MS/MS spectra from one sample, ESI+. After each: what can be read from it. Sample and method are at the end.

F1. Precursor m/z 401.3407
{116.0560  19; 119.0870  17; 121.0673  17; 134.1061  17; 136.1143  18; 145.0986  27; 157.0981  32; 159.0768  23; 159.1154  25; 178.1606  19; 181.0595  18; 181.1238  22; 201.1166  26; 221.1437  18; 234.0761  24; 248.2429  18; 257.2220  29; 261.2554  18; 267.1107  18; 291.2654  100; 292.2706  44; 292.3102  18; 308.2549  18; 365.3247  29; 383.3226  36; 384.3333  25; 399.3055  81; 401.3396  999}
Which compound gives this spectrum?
Ion formula probably C27H45O2+. Eluted at 8.2 min.

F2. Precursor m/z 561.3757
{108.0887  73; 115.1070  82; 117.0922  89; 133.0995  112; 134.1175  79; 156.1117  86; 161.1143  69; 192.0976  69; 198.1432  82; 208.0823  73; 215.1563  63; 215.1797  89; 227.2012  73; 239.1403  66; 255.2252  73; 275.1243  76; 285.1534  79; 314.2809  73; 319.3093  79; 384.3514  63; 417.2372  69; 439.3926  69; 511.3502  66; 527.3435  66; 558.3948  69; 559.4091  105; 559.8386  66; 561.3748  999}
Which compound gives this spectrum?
Ion formula probably C31H54NaO7+. This ion alone may not settle the call. Eluted at 8.2 min.

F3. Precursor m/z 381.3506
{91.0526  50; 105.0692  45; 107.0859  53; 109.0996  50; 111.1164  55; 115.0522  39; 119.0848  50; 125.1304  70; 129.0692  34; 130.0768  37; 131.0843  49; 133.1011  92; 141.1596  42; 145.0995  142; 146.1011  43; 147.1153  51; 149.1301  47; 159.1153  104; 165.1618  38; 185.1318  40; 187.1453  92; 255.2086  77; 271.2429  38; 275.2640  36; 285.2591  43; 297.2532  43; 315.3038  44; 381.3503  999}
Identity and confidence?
Ion formula probably C28H45+. Eluted at 8.2 min.
Structure candidates for C28H44 [M+H]+, most likely first: C=C(CCC(C)C1CCC2C3CC=C4C=CCCC4(C)C3CCC12C)C(C)C 14%; CC(C)CC=CC(C)C1CCC2C3=CC=C4CC(C)CCC4(C)C3CCC21C 5%; CC1CCC2C(=CC=C3C2CCC2(C)C3CCC2C(C)C=CC(C)C(C)C)C1 5%; not listed 76%
Assigned peaks: 381.3503 precursor; 315.3038 C23H39+; 297.2532 C22H33+; 285.2591 C21H33+; 271.2429 C20H31+; 255.2086 C19H27+; 187.1453 C14H19+; 185.1318 C14H17+; 165.1618 C12H21+; 159.1153 C12H15+; 149.1301 C11H17+; 147.1153 C11H15+; 145.0995 C11H13+; 133.1011 C10H13+; 131.0843 C10H11+; 129.0692 C10H9+; 125.1304 C9H17+; 119.0848 C9H11+; 115.0522 C9H7+; 111.1164 C8H15+; 109.0996 C8H13+; 107.0859 C8H11+; 105.0692 C8H9+; 91.0526 C7H7+

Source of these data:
Sample origin: Homo sapiens
Instrument: maXis
Preparation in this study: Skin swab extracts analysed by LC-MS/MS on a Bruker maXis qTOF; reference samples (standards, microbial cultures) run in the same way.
Sample metadata: material: skin swab
Data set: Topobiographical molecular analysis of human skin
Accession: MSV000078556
